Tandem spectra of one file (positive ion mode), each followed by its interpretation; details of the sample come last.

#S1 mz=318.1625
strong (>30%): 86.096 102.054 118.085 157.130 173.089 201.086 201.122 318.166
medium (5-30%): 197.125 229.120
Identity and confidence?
Ion C13H24N3O6+, likely [M+H]+ of C13H23N3O6; structure open. A better scan would help confirm this. Retention 90 s.
Peak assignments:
- 318.166 precursor
- 201.122 C9H17N2O3+
- 201.086 C8H13N2O4+
- 118.085 C5H12NO2+
- 102.054 C4H8NO2+
- 86.096 C5H12N+

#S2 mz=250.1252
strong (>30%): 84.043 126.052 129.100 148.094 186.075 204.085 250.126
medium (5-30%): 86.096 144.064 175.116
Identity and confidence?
Mass differences fit C2H6O to 204.085. By mass alone: 86.096 C5H12N+. No formula scored well. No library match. Retention 91 s.

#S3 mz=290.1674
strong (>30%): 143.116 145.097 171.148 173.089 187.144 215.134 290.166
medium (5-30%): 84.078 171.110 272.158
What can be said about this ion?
Mass differences fit H2O to 272.158, C2H5NO2 to 215.134. No formula scored well. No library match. Retention 92 s.

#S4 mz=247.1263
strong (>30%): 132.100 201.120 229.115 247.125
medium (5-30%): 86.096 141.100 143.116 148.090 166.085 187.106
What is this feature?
Mass differences fit H2O to 229.115, CH2O2 to 201.120, C2H4O2 to 187.106. By mass alone: 86.096 C5H12N+. No formula scored well. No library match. Retention 94 s.

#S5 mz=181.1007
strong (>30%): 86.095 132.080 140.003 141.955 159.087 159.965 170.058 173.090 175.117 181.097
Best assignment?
By mass alone: 86.095 C5H12N+. No formula scored well. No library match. Retention 94 s.

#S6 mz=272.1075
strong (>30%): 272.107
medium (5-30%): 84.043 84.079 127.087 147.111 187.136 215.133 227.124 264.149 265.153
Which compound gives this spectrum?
Ion formula probably C10H19NNaO6+. Another ion of the same compound would help confirm this. Retention 95 s.

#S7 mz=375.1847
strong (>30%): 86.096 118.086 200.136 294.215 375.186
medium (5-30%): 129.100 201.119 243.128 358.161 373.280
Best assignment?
Ion formula probably C15H27N4O7+. A better scan would help confirm this. Retention 95 s.
Peak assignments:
- 375.186 precursor
- 358.161 C15H24N3O7+ (loss of NH3)
- 243.128 C6H19N4O6+
- 129.100 C6H13N2O+
- 118.086 C5H12NO2+
- 86.096 C5H12N+

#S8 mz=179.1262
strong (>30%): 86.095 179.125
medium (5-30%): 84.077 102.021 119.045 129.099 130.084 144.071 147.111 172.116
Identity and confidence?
By mass alone: 147.111 C6H15N2O2+, 86.095 C5H12N+. No formula scored well. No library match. Retention 96 s.

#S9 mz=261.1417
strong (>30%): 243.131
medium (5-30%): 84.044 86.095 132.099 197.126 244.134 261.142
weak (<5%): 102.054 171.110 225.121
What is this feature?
Composition C11H21N2O5+; not identified further. A better scan would help confirm this. Retention 99 s.

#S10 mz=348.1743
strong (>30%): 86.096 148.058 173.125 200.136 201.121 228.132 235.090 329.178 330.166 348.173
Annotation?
Composition C14H26N3O7+; not identified further. A better scan would help confirm this. Retention 99 s.

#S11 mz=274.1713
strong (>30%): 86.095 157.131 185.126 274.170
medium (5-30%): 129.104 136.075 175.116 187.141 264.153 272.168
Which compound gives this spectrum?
By mass alone: 129.104 C6H13N2O+, 86.095 C5H12N+. No formula scored well. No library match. Retention 100 s.

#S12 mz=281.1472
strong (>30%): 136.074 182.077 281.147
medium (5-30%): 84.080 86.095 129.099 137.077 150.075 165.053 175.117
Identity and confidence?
Tentatively Tyrosyl-Valine, CC(C)C(NC(=O)C(N)Cc1ccc(O)cc1)C(=O)O or a related isomer (C14H20N2O4, [M+H]+). Likely class: Carboxylic acids and derivatives. A better scan would help confirm this. Retention 102 s.
Chance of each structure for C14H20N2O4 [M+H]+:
- Tyrosyl-Valine, CC(C)C(NC(=O)C(N)Cc1ccc(O)cc1)C(=O)O, p=19%
- other, p=81%
Peak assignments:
- 281.147 precursor
- 150.075 C5H12NO4+
- 136.074 C8H10NO+
- 86.095 C5H12N+
- 84.080 C5H10N+

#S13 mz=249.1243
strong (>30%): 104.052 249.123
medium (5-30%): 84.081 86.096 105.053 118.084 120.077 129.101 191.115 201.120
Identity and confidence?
Mass differences fit CH4S to 201.120. By mass alone: 86.096 C5H12N+, 84.081 C5H10N+. No formula scored well. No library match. Retention 104 s.

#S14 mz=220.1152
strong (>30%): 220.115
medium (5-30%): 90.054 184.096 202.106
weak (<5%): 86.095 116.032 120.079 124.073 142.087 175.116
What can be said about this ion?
[M+H]+ of C9H17NO5, probably pantothenic acid, CC(C)(CO)C(O)C(=O)NCCC(=O)O. Likely class: Organooxygen compounds. Retention 104 s.
Chance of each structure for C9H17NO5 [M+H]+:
- pantothenic acid, CC(C)(CO)C(O)C(=O)NCCC(=O)O, p=88%
- other, p=12%
Peak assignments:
- 220.115 precursor
- 202.106 C9H16NO4+ (loss of H2O)
- 184.096 C9H14NO3+ (loss of 2 H2O)
- 142.087 C7H12NO2+ (loss of C2H6O3)
- 120.079 C8H10N+
- 90.054 C3H8NO2+
- 86.095 C5H12N+

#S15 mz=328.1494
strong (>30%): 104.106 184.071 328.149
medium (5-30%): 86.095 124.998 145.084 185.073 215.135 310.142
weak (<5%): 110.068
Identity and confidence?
A weak lead: LPC 4:0, C12H26NO7P, [M+H]+. Retention 104 s.
Peak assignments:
- 328.149 precursor
- 310.142 C12H25NO6P+ (loss of H2O)
- 184.071 C5H15NO4P+
- 124.998 C2H6O4P+
- 104.106 C5H14NO+
- 86.095 C5H12N+

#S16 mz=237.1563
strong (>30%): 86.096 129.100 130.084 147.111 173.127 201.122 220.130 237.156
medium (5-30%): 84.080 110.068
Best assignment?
Mass differences fit NH3 to 220.130. By mass alone: 86.096 C5H12N+, 84.080 C5H10N+. No formula scored well. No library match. Retention 107 s.

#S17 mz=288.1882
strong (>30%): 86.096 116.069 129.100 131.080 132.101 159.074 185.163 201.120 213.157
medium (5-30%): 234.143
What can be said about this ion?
Mass differences fit C2H5NO2 to 213.157. By mass alone: 131.080 C5H11N2O2+, 116.069 C5H10NO2+, 86.096 C5H12N+. No formula scored well. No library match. Retention 108 s.

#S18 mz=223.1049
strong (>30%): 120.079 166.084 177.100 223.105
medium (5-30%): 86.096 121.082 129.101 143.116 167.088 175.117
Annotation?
Mass differences fit CH2O2 to 177.100. By mass alone: 86.096 C5H12N+. Ranked ion formulas (unconfirmed): C9H16N2NaO3+ (score 0.13, explains 70%). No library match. Retention 109 s.

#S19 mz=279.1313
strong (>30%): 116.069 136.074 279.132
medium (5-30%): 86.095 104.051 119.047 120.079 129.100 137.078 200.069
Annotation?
[M+H]+ of C14H18N2O4; probably tyrosyl-proline, NC(Cc1ccc(O)cc1)C(=O)N1CCCC1C(=O)O or a near isomer. Likely class: Carboxylic acids and derivatives. Retention 109 s.
Chance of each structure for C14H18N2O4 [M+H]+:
- tyrosyl-proline, NC(Cc1ccc(O)cc1)C(=O)N1CCCC1C(=O)O, p=87%
- other, p=13%
Peak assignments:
- 279.132 precursor
- 200.069 C12H10NO2+ (loss of C2H9NO2)
- 129.100 C6H13N2O+
- 104.051 C7H6N+
- 86.095 C5H12N+

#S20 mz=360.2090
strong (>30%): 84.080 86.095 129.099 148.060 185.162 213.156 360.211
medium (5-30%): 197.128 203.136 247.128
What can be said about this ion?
Composition C16H30N3O6+; not identified further. A better scan would help confirm this. Retention 109 s.

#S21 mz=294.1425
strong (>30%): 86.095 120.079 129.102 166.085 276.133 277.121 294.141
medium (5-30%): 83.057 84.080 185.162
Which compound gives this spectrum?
Ion C14H20N3O4+, likely [M+H]+ of C14H19N3O4; structure open. A better scan would help confirm this. Retention 111 s.
Chance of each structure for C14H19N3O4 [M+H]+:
- Gln-Phe, NC(=O)CCC(N)C(=O)NC(Cc1ccccc1)C(=O)O, p=12%
- Phe-Gln, NC(=O)CCC(NC(=O)C(N)Cc1ccccc1)C(=O)O, p=3%
- other, p=85%
Peak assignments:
- 277.121 C14H17N2O4+ (loss of NH3)
- 276.133 C14H18N3O3+ (loss of H2O)
- 166.085 C9H12NO2+
- 129.102 C6H13N2O+
- 86.095 C5H12N+
- 84.080 C5H10N+

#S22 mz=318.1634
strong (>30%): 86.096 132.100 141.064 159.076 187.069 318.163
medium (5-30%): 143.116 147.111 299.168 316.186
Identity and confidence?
Ion C13H24N3O6+, likely [M+H]+ of C13H23N3O6; structure open. A better scan would help confirm this. Retention 112 s.
Peak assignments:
- 318.163 precursor
- 187.069 C7H11N2O4+
- 159.076 C6H11N2O3+
- 147.111 C6H15N2O2+
- 143.116 C7H15N2O+
- 141.064 C6H9N2O2+
- 86.096 C5H12N+

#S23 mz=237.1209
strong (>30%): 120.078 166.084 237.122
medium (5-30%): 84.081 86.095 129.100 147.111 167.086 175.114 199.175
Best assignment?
Composition C12H17N2O3+; not identified further. A better scan would help confirm this. Retention 113 s.

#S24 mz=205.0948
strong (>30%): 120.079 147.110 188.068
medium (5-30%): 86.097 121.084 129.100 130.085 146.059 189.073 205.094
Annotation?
Composition C11H13N2O2+; not identified further. A better scan would help confirm this. Retention 114 s.

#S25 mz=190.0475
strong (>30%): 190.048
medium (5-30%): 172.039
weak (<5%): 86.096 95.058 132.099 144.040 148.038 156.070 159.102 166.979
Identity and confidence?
Mass differences fit C2H2O to 148.038. No formula scored well. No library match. Retention 119 s.

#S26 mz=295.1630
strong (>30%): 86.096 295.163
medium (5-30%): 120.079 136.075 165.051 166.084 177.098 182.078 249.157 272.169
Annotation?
Tentatively H-Leu-Tyr-OH, CC(C)CC(N)C(=O)NC(Cc1ccc(O)cc1)C(=O)O or a related isomer (C15H22N2O4, [M+H]+). Likely class: Carboxylic acids and derivatives. Retention 119 s.
Chance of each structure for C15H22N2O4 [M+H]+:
- H-Leu-Tyr-OH, CC(C)CC(N)C(=O)NC(Cc1ccc(O)cc1)C(=O)O, p=65%
- Ile-Tyr, CCC(C)C(N)C(=O)NC(Cc1ccc(O)cc1)C(=O)O, p=12%
- other, p=23%
Peak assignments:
- 295.163 precursor
- 249.157 C14H21N2O2+ (loss of CH2O2)
- 166.084 C9H12NO2+
- 136.075 C8H10NO+
- 120.079 C8H10N+
- 86.096 C5H12N+

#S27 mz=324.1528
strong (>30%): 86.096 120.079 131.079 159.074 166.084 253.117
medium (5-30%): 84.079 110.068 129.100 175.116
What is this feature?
Tentatively Ala-Ser-Phe, CC(N)C(=O)NC(CO)C(=O)NC(Cc1ccccc1)C(=O)O or a related isomer (C15H21N3O5, [M+H]+). Likely class: Polypeptides. Retention 120 s.
Chance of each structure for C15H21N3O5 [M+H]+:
- Ala-Ser-Phe, CC(N)C(=O)NC(CO)C(=O)NC(Cc1ccccc1)C(=O)O, p=66%
- other, p=34%
Peak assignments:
- 253.117 C12H17N2O4+ (loss of C3H5NO)
- 129.100 C6H13N2O+
- 120.079 C8H10N+
- 86.096 C5H12N+
- 84.079 C5H10N+

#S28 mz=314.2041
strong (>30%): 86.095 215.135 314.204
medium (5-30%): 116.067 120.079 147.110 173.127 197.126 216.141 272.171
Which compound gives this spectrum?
Ion formula probably C15H28N3O4+. A better scan would help confirm this. Retention 120 s.

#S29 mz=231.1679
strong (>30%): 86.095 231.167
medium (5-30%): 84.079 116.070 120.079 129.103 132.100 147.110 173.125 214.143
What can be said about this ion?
Ranked ion formulas (unconfirmed): C11H23N2O3+ (score 0.73, explains 50%). If right, neutral C11H22N2O3, [M+H]+. Assuming C11H23N2O3+: main product ions: 214.143 C11H20NO3+, 129.103 C6H13N2O+, 116.070 C5H10NO2+, 86.095 C5H12N+, 84.079 C5H10N+. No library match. Retention 120 s.

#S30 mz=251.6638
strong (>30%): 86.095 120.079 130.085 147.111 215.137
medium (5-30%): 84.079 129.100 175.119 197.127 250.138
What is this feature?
No formula scored well. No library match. Retention 121 s.

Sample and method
Organism or sample type: Mus musculus
Acquired on: maXis
Preparation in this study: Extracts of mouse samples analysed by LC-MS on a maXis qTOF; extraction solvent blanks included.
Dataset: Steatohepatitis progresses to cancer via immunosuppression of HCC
Tags: HCC, NAFLD, NASH
